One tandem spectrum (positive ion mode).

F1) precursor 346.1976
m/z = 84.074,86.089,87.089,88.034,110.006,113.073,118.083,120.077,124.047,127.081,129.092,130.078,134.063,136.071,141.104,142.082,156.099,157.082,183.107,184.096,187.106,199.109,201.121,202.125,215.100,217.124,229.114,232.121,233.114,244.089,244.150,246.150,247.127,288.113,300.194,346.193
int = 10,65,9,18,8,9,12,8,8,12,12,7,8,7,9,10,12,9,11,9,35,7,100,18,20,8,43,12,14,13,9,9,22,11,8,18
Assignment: Tentative composition C15H28N3O6+. This scan alone may not settle the call. Much of the strong signal is not assigned to this ion. Observed at 2.3 min.

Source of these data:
Source given for the study: Homo sapiens
Acquired on: maXis
Sample: material: culture supernatant; method: C18 reverse phase, positive ESI, maXis Impact HD; strain: Streptococcus gallolyticus TX20005; medium: tryptic soy broth; extract: SPE, 100% methanol elution; setting: aerobic
Project: HMP cultures full set
